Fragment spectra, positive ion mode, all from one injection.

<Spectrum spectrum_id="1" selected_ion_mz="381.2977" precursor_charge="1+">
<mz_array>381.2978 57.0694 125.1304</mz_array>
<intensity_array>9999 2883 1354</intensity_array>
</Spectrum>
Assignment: Probably MG 18:0, C21H42O4, as [M+Na]+. This ion alone may not settle the call. Estimated probability 0.89. RT 322 s.
Annotated peaks: m/z 57.0694 C4H9+ | m/z 381.2978 C21H42NaO4+ precursor

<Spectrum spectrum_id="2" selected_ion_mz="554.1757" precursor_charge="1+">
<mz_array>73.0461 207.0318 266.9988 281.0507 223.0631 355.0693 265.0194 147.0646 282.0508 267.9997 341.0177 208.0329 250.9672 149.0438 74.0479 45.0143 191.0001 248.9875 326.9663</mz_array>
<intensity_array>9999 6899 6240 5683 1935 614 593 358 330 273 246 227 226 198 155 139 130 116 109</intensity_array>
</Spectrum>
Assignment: Reads as siloxane background ion. Estimated probability 0.95. RT 316 s.

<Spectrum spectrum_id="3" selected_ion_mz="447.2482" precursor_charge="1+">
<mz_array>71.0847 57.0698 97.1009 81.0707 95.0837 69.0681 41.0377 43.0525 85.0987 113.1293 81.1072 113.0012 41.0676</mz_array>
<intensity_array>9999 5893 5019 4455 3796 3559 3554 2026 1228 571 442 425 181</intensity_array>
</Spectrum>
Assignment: Tentatively CCCCCCCCCCCCCCCC(=O)OCC(O)COP(=O)(O)OC or a related isomer (C20H41O7P, [M+Na]+). Likely class: Glycerophospholipids. A better scan would help confirm this. Estimated probability 0.58. RT 307 s.
Annotated peaks: m/z 41.0377 C3H5+ | m/z 57.0698 C4H9+ | m/z 71.0847 C5H11+ | m/z 81.0707 C6H9+ | m/z 97.1009 C7H13+
Possible structures for C20H41O7P [M+Na]+ (probability): CCCCCCCCCCCCCCCC(=O)OCC(O)COP(=O)(O)OC 0.58 | CCCCCCCCCCCCCCCC(=O)OC(CO)COP(=O)(O)OC (in silico) 0.04 | other 0.38

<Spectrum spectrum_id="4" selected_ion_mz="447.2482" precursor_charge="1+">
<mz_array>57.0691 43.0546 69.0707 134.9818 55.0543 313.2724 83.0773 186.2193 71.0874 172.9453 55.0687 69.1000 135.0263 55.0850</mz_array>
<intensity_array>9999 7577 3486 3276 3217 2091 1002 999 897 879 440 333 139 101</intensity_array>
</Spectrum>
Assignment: Tentatively CCCCCCCCCCCCCCCC(=O)OCC(O)COP(=O)(O)OC or a related isomer (C20H41O7P, [M+Na]+). A better scan would help confirm this. Estimated probability 0.57. RT 312 s.
Annotated peaks: m/z 43.0546 C3H7+ | m/z 55.0543 C4H7+ | m/z 57.0691 C4H9+ | m/z 69.0707 C5H9+ | m/z 134.9818 CH5NaO4P+ | m/z 313.2724 C19H37O3+
Possible structures for C20H41O7P [M+Na]+ (probability): CCCCCCCCCCCCCCCC(=O)OCC(O)COP(=O)(O)OC 0.57 | other 0.43

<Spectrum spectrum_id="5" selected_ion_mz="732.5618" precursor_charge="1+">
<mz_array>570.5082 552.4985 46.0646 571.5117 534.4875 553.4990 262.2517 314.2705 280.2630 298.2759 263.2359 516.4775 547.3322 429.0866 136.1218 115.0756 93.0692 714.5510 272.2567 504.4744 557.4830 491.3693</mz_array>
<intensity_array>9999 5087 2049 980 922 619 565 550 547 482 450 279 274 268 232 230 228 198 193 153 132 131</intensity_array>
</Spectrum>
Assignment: Tentatively the lipid HexCer 34:1;O4 (C40H77NO10, [M+H]+). Estimated probability 0.51. RT 340 s.
Annotated peaks: m/z 46.0646 C2H8N+ | m/z 262.2517 C18H32N+ | m/z 263.2359 C18H31O+ | m/z 280.2630 C18H34NO+ | m/z 314.2705 C18H36NO3+ | m/z 534.4875 C34H64NO3+ | m/z 552.4985 C34H66NO4+ | m/z 570.5082 C34H68NO5+

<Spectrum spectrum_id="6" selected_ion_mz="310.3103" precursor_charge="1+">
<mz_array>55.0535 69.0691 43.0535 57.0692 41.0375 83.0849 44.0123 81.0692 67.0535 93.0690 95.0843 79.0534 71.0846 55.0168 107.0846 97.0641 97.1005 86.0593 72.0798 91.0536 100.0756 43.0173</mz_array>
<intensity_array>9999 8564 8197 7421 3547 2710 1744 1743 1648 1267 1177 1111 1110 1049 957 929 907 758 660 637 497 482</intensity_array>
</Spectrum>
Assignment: Tentatively the lipid FA 20:1 amide (C20H39NO, [M+H]+). Estimated probability 0.54. RT 317 s.
Annotated peaks: m/z 41.0375 C3H5+ | m/z 43.0173 C2H3O+ | m/z 43.0535 C3H7+ | m/z 44.0123 CH2NO+ | m/z 55.0168 C3H3O+ | m/z 55.0535 C4H7+ | m/z 57.0692 C4H9+ | m/z 67.0535 C5H7+ | m/z 69.0691 C5H9+ | m/z 71.0846 C5H11+ | m/z 72.0798 C4H10N+ | m/z 79.0534 C6H7+ | m/z 81.0692 C6H9+ | m/z 83.0849 C6H11+ | m/z 86.0593 C4H8NO+ | m/z 91.0536 C7H7+ | m/z 93.0690 C7H9+ | m/z 95.0843 C7H11+ | m/z 97.0641 C6H9O+ | m/z 97.1005 C7H13+ | m/z 100.0756 C5H10NO+ | m/z 107.0846 C8H11+

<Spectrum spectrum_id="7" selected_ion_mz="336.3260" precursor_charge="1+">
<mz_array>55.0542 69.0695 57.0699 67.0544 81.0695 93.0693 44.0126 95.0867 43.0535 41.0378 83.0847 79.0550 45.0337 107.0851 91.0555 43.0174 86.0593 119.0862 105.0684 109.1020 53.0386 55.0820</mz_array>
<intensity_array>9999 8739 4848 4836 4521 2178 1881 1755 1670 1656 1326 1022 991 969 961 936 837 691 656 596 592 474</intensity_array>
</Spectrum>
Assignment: C22H42NO+; most likely C22H41NO as [M+H]+. No structure assigned. Estimated probability 0.85. RT 330 s.
Annotated peaks: m/z 41.0378 C3H5+ | m/z 43.0174 C2H3O+ | m/z 43.0535 C3H7+ | m/z 44.0126 CH2NO+ | m/z 45.0337 C2H5O+ | m/z 53.0386 C4H5+ | m/z 55.0542 C4H7+ | m/z 57.0699 C4H9+ | m/z 67.0544 C5H7+ | m/z 69.0695 C5H9+ | m/z 79.0550 C6H7+ | m/z 81.0695 C6H9+ | m/z 83.0847 C6H11+ | m/z 86.0593 C4H8NO+ | m/z 93.0693 C7H9+ | m/z 107.0851 C8H11+ | m/z 109.1020 C8H13+ | m/z 119.0862 C9H11+

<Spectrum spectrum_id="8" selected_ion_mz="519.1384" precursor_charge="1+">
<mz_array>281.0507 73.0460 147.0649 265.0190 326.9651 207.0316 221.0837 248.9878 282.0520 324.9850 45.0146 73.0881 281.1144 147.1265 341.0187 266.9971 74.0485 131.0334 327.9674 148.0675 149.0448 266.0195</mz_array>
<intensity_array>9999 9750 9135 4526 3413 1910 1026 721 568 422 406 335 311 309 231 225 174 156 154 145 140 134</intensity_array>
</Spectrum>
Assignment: Reads as siloxane background ion. Estimated probability 0.95. RT 316 s.

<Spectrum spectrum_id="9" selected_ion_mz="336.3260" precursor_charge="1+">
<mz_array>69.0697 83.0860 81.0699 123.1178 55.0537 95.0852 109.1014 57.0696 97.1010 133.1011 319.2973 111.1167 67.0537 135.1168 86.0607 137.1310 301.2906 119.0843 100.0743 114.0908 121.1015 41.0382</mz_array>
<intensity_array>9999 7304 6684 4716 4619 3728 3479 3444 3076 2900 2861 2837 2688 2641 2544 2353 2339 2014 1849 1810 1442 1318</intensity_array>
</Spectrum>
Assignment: Tentatively the lipid FA 22:2 amide (C22H41NO, [M+H]+). Estimated probability 0.90. RT 327 s.
Annotated peaks: m/z 41.0382 C3H5+ | m/z 55.0537 C4H7+ | m/z 57.0696 C4H9+ | m/z 67.0537 C5H7+ | m/z 69.0697 C5H9+ | m/z 81.0699 C6H9+ | m/z 83.0860 C6H11+ | m/z 86.0607 C4H8NO+ | m/z 95.0852 C7H11+ | m/z 97.1010 C7H13+ | m/z 100.0743 C5H10NO+ | m/z 109.1014 C8H13+ | m/z 111.1167 C8H15+ | m/z 114.0908 C6H12NO+ | m/z 119.0843 C9H11+ | m/z 121.1015 C9H13+ | m/z 133.1011 C10H13+ | m/z 135.1168 C10H15+ | m/z 137.1310 C10H17+ | m/z 301.2906 C22H37+ (H2O + NH3 lost) | m/z 319.2973 C22H39O+ (NH3 lost)

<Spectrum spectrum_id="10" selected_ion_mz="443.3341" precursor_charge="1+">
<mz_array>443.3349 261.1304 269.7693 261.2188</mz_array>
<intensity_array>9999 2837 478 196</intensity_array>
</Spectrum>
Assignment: Best ion formula, uncertain: C23H48NaO6+. Likely class: Organooxygen compounds. Estimated probability 0.62. RT 342 s.
Annotated peaks: m/z 261.1304 C10H22NaO6+ | m/z 443.3349 C23H48NaO6+ precursor
Possible structures for C23H48O6 [M+Na]+ (probability): 2-[2-[2-[2-(2-tridecoxyethoxy)ethoxy]ethoxy]ethoxy]ethanol, CCCCCCCCCCCCCOCCOCCOCCOCCOCCO 0.34 | other 0.66

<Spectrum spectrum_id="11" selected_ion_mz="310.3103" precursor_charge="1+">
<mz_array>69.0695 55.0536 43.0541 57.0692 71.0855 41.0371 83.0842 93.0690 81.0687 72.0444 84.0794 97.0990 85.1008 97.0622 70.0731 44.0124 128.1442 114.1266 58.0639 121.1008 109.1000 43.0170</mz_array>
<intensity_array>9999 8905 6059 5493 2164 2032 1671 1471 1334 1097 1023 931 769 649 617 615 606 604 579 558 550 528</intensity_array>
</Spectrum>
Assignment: Tentatively the lipid FA 20:1 amide (C20H39NO, [M+H]+). Estimated probability 0.53. RT 320 s.
Annotated peaks: m/z 43.0170 C2H3O+ | m/z 43.0541 C3H7+ | m/z 44.0124 CH2NO+ | m/z 55.0536 C4H7+ | m/z 57.0692 C4H9+ | m/z 58.0639 C3H8N+ | m/z 69.0695 C5H9+ | m/z 71.0855 C5H11+ | m/z 72.0444 C3H6NO+ | m/z 81.0687 C6H9+ | m/z 83.0842 C6H11+ | m/z 84.0794 C5H10N+ | m/z 85.1008 C6H13+ | m/z 93.0690 C7H9+ | m/z 109.1000 C8H13+ | m/z 114.1266 C7H16N+ | m/z 121.1008 C9H13+ | m/z 128.1442 C8H18N+

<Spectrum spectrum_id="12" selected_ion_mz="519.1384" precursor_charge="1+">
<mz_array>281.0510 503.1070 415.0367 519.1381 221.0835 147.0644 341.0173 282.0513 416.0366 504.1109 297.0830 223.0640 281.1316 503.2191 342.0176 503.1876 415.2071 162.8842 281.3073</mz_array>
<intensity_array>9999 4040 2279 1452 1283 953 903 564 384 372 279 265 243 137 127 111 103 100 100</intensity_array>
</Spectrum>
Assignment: Reads as siloxane background ion. Estimated probability 0.95. RT 319 s.

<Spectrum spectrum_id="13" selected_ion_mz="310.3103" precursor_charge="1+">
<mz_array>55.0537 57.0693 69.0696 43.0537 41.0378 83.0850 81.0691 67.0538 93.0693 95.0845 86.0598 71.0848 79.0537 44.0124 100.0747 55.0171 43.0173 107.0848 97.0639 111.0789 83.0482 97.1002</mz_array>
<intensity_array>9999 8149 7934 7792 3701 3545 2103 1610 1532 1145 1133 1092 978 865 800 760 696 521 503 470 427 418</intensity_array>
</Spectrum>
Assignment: Tentatively the lipid FA 20:1 amide (C20H39NO, [M+H]+). Estimated probability 0.54. RT 318 s.
Annotated peaks: m/z 41.0378 C3H5+ | m/z 43.0173 C2H3O+ | m/z 43.0537 C3H7+ | m/z 44.0124 CH2NO+ | m/z 55.0171 C3H3O+ | m/z 55.0537 C4H7+ | m/z 57.0693 C4H9+ | m/z 67.0538 C5H7+ | m/z 69.0696 C5H9+ | m/z 71.0848 C5H11+ | m/z 79.0537 C6H7+ | m/z 81.0691 C6H9+ | m/z 83.0482 C5H7O+ | m/z 83.0850 C6H11+ | m/z 86.0598 C4H8NO+ | m/z 93.0693 C7H9+ | m/z 95.0845 C7H11+ | m/z 97.0639 C6H9O+ | m/z 97.1002 C7H13+ | m/z 100.0747 C5H10NO+ | m/z 107.0848 C8H11+

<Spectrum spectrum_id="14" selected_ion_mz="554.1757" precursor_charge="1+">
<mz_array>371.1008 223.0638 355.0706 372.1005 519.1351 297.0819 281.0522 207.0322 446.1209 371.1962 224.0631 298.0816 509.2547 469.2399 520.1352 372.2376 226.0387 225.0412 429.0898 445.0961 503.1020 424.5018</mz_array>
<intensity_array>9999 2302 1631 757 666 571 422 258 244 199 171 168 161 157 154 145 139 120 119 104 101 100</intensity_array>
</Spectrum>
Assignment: Reads as siloxane background ion. Estimated probability 0.95. RT 326 s.

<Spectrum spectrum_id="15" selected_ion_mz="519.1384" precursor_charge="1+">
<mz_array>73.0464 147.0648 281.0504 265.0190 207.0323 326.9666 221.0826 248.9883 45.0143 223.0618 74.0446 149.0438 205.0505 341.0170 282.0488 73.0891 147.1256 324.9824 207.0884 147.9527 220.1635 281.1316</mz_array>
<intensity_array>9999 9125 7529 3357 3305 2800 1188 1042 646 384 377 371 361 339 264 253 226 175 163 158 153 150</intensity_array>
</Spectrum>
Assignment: Reads as siloxane background ion. Estimated probability 0.95. RT 320 s.

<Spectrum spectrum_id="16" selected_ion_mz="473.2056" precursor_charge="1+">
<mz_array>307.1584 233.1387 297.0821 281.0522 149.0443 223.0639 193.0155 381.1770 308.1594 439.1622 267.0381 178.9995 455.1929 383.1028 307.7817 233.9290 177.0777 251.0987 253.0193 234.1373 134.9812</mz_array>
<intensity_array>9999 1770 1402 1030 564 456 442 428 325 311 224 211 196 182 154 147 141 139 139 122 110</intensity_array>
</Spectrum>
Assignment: Candidate ion formulas, none certain: C20H33N4O7S+ (95% of fragment height). RT 331 s.

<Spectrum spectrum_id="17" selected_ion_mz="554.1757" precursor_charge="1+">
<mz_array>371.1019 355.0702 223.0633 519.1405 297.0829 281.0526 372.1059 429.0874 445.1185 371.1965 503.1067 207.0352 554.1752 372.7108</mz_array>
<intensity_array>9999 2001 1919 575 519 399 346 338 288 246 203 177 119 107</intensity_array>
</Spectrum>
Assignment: Reads as siloxane background ion. Estimated probability 0.95. RT 324 s.

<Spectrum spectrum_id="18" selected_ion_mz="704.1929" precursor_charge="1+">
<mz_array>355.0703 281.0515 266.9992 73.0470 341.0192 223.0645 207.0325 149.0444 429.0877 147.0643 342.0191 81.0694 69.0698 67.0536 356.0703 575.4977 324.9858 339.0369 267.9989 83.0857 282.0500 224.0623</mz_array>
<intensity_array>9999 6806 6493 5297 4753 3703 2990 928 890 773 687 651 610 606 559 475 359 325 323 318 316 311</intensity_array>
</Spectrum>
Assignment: Small ions: 81.0694 C6H9+, 69.0698 C5H9+, 67.0536 C5H7+. RT 335 s.

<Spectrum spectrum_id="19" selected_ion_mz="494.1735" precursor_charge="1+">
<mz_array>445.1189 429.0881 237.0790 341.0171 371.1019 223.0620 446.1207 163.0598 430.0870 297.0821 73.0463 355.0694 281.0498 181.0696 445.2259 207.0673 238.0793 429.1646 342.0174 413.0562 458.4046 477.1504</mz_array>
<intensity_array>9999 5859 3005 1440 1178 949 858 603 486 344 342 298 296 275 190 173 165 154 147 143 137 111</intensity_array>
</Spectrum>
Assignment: Reads as siloxane background ion. A better scan would help confirm this. Estimated probability 0.93. RT 339 s.

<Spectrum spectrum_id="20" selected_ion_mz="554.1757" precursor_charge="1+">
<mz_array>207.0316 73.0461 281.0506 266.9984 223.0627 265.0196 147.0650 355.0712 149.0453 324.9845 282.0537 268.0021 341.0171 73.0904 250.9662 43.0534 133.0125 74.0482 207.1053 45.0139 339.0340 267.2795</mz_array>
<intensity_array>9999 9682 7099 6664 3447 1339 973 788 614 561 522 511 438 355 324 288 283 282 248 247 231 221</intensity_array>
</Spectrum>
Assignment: Reads as siloxane background ion. Estimated probability 0.95. RT 323 s.

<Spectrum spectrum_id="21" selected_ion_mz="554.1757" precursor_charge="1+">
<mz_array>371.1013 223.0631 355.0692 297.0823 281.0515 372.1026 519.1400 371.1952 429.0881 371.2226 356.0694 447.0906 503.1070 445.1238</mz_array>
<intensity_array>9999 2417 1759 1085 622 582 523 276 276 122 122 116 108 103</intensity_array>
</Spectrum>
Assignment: Reads as siloxane background ion. Estimated probability 0.95. RT 323 s.

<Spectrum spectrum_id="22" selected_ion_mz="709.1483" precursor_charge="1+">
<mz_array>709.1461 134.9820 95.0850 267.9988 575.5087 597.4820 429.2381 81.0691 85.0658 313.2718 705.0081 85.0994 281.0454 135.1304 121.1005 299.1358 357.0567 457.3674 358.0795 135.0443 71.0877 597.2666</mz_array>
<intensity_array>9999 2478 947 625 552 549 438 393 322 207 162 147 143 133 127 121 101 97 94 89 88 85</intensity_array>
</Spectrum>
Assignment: Small ions: 121.1005 C9H13+, 95.0850 C7H11+. RT 328 s.

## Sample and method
Source: Thapsia garganica
Preparation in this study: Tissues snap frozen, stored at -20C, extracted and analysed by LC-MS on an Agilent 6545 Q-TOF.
Dataset: Thapsia Chemical Defense
MassIVE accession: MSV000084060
